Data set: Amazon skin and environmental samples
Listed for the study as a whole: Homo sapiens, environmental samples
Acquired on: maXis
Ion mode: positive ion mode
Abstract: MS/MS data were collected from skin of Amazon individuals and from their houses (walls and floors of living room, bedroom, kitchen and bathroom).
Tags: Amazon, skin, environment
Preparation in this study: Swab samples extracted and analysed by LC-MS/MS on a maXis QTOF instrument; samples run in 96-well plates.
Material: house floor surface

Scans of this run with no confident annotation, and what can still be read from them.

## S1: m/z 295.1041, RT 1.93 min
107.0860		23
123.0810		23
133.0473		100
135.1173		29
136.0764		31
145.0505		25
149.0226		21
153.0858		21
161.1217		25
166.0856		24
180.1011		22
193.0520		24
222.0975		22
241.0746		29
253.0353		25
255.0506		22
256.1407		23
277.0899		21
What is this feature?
By mass alone: 136.0764 C8H10NO+, 123.0810 C8H11O+, 107.0860 C8H11+. Often a marker: 136.0764 (tyrosine immonium); isomers are possible. Candidate ion formulas, none certain: C12H15N4O5+, score 0.37.

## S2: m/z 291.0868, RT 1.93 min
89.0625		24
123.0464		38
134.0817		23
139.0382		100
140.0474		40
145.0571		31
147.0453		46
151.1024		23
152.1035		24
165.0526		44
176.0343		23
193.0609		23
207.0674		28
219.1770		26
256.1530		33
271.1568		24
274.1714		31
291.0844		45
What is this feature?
Ion C15H15O6+, likely [M+H]+ of C15H14O6; structure open. Much of the strong signal is not assigned to this ion.

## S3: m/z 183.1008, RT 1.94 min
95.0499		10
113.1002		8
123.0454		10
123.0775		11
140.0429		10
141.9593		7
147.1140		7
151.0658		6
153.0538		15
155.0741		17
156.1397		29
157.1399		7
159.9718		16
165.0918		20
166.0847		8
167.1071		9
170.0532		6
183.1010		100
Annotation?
Ion formula C10H15O3+; adduct and structure open. This scan alone may not settle the call.

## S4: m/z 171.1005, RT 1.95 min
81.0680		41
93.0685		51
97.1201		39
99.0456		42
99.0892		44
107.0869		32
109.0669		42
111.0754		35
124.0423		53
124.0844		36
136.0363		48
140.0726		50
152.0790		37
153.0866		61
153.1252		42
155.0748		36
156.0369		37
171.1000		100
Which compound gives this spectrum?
No annotation.

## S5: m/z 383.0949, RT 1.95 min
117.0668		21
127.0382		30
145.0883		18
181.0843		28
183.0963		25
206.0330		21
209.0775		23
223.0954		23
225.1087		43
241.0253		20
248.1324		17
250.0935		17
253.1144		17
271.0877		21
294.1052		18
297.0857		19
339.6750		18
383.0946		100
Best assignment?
Tentative composition C15H20NaO10+. This ion alone may not settle the call.

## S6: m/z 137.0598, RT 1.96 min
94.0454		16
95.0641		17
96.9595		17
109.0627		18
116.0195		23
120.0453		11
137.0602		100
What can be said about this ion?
Ion C8H9O2+, likely [M+H]+ of C8H8O2; structure open.

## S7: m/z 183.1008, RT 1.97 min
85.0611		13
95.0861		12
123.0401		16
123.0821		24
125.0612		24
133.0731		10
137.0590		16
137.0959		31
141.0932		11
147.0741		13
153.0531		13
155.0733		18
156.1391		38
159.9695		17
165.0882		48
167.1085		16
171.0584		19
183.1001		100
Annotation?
Ion formula C10H15O3+; adduct and structure open. This scan alone may not settle the call.

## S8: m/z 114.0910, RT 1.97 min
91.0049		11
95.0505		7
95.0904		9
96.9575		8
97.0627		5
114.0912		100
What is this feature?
Ion formula C6H12NO+; adduct and structure open. This scan alone may not settle the call.

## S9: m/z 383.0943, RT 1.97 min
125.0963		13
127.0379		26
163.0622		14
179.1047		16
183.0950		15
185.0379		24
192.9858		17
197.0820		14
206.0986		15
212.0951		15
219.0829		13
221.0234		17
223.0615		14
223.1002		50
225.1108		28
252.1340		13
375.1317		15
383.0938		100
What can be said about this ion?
Not annotated.

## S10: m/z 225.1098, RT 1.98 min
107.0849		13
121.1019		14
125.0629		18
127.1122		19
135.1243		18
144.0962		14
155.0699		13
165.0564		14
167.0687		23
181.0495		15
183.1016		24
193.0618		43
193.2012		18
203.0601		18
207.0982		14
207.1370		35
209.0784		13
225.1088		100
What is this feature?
Tentative composition C10H18NaO4+. This scan alone may not settle the call. Much of the strong signal is not assigned to this ion.

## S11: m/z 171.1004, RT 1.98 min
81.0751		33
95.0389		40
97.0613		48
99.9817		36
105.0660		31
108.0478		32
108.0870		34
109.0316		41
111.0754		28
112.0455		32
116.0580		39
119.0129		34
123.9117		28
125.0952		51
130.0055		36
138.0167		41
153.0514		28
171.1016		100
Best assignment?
Neutral losses: CH2O2 to 125.0952.

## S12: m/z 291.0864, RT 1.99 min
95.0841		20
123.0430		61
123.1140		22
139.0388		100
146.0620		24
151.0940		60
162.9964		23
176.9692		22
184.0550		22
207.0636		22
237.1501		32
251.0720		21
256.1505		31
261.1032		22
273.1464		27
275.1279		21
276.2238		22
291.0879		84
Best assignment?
Ion C15H15O6+, likely [M+H]+ of C15H14O6; structure open. Much of the strong signal is not assigned to this ion.

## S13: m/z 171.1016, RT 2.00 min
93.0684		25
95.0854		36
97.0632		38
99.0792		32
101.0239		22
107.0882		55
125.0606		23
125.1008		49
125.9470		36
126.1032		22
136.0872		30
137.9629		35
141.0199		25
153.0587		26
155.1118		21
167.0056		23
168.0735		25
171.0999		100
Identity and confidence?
Neutral losses: C2H6O to 125.0606. By mass alone: 125.0606 C7H9O2+, 101.0239 C4H5O3+, 95.0854 C7H11+.

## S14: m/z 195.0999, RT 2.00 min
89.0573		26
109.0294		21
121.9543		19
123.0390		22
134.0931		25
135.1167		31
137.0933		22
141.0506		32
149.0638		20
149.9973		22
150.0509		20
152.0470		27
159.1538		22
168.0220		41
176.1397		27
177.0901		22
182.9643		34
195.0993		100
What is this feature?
Tentative composition C9H16NaO3+. This scan alone may not settle the call.

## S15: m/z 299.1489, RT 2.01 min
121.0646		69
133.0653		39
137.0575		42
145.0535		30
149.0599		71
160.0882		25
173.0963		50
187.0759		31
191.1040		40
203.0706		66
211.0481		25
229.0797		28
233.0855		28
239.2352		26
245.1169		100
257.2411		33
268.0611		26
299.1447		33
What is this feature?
Neutral losses: 3 H2O to 245.1169.

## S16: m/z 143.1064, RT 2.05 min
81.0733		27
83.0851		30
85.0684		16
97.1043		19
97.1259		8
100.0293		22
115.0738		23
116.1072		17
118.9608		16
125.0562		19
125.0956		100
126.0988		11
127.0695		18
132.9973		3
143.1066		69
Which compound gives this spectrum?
Ion C8H15O2+, likely [M+H]+ of C8H14O2; structure open.

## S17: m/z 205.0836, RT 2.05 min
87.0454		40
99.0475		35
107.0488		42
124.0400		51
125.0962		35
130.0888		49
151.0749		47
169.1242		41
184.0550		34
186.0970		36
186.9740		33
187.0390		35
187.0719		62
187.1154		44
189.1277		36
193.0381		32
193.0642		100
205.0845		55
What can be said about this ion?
Tentative composition C10H14NaO3+. This scan alone may not settle the call. Much of the strong signal is not assigned to this ion.

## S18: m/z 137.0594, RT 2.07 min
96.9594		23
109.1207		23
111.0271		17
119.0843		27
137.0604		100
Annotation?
Tentative composition C8H9O2+. This scan alone may not settle the call.

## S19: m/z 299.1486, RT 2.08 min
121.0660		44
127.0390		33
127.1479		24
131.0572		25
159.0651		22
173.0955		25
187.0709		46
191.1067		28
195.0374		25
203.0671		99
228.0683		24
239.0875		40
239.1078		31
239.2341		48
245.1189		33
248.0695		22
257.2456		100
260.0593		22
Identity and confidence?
Tentative composition C15H23O6+. The call may need more than this one scan. Much of the strong signal is not assigned to this ion.

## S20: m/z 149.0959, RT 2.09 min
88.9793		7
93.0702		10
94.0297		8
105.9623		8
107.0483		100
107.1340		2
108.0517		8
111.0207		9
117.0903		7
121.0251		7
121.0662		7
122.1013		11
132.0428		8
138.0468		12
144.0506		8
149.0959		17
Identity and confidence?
Ion C10H13O+, likely [M+H]+ of C10H12O; structure open. This scan alone may not settle the call. (p = 0.85).
Peaks:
93.0702 C7H9+ (C3H4O lost)
107.0483 C7H7O+ (C3H6 lost)
149.0959 C10H13O+ precursor

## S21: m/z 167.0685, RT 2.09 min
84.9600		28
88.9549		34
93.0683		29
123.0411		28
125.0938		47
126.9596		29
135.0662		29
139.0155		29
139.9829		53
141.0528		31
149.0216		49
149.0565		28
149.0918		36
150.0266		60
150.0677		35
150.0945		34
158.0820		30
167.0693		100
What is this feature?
Neutral losses: H2O to 149.0565, C2H2O3 to 93.0683.

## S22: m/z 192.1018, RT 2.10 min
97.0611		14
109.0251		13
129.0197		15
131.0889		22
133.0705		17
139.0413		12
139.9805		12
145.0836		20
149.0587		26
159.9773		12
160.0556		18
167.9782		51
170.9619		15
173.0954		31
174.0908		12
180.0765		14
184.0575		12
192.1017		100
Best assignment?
Tentative composition C11H14NO2+. Much of the strong signal is not assigned to this ion.

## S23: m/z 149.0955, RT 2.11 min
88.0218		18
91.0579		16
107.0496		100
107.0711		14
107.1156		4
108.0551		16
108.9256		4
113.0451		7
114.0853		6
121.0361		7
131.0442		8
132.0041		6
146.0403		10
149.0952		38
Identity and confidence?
Ion C10H13O+, likely [M+H]+ of C10H12O; structure open. This scan alone may not settle the call. (p = 0.83).
Peaks:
107.0496 C7H7O+ (C3H6 lost)
149.0952 C10H13O+ precursor

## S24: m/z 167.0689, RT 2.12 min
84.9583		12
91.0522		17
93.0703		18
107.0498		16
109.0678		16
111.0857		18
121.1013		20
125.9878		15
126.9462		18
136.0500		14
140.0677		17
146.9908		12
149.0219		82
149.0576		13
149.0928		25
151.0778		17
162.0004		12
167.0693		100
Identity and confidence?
Neutral losses: H2O to 149.0576. By mass alone: 93.0703 C7H9+.

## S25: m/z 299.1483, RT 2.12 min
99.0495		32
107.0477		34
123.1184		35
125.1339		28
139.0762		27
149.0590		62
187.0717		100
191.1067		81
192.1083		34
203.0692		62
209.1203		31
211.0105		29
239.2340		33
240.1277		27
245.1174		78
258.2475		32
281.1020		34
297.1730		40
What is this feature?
Neutral losses: 3 H2O to 245.1174. By mass alone: 139.0762 C8H11O2+.
